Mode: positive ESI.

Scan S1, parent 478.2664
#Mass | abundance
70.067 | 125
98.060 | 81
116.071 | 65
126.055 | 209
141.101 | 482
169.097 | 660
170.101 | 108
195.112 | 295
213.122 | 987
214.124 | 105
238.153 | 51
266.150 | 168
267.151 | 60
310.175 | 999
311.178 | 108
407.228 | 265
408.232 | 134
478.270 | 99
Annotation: [M+H]+ of C23H35N5O6; probably CC(N)C(=O)N1CCCC1C(=O)N1CCCC1C(=O)N1CCCC1C(=O)N1CCCC1C(=O)O or a near isomer. Likely class: Polypeptides. Estimated probability 0.74. RT = 0.8 min.
Annotated peaks: m/z 98.060 C5H8NO+; m/z 116.071 C5H10NO2+; m/z 126.055 C6H8NO2+; m/z 141.101 C7H13N2O+; m/z 169.097 C8H13N2O2+; m/z 195.112 C10H15N2O2+; m/z 213.122 C10H17N2O3+; m/z 238.153 C12H20N3O2+; m/z 266.150 C13H20N3O3+; m/z 310.175 C15H24N3O4+ (loss of C8H12N2O2); m/z 407.228 C20H31N4O5+ (loss of C3H5NO); m/z 478.270 C23H36N5O6+ precursor
Chance of each structure for C23H35N5O6 [M+H]+: CC(N)C(=O)N1CCCC1C(=O)N1CCCC1C(=O)N1CCCC1C(=O)N1CCCC1C(=O)O, p=0.74; other, p=0.26

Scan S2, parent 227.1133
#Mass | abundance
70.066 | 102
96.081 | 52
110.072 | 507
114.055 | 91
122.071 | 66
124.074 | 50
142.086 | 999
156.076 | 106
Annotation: [M+H]+ of C9H14N4O3, probably Carnosine, NCCC(=O)NC(Cc1cnc[nH]1)C(=O)O. Estimated probability 0.82. RT = 0.4 min.
Annotated peaks: m/z 70.066 C4H8N+ (loss of C5H7N3O3); m/z 96.081 C6H10N+ (loss of C3H5N3O3); m/z 110.072 C5H8N3+ histidine immonium; m/z 114.055 C5H8NO2+ (loss of C4H7N3O); m/z 122.071 C6H8N3+ (loss of C3H7NO3); m/z 124.074 C7H10NO+ (loss of C2H5N3O2); m/z 142.086 C7H12NO2+ (loss of C2H3N3O); m/z 156.076 C6H10N3O2+ (piece *NC(Cc1cnc[nH]1)C(=O)O)
Chance of each structure for C9H14N4O3 [M+H]+: Carnosine, NCCC(=O)NC(Cc1cnc[nH]1)C(=O)O, p=0.82; other, p=0.18

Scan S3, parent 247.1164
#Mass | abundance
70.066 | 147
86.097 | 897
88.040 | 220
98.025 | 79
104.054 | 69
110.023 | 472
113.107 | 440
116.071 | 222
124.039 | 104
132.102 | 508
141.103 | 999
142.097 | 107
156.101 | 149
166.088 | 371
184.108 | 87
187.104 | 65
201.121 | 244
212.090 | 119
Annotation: By mass alone: 141.103 C7H13N2O+, 116.071 C5H10NO2+, 113.107 C6H13N2+, 110.023 C5H4NO2+, 88.040 C3H6NO2+, 86.097 C5H12N+, 70.066 C4H8N+. RT = 0.7 min

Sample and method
Source given for the study: food metagenome
MS platform: maXis
Preparation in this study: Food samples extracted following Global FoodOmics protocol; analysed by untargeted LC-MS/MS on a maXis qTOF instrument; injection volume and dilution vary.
Study design: A large collection of diverse food and beverage samples analysed by untargeted LC-MS/MS under the Global FoodOmics protocol. The data are used to build a food chemical inventory and molecular family trees (Qemistree). There is no experimental intervention.
Material: chuck
Data set: GFOP - subsets - Qemistree
Tags: food, global foodomics
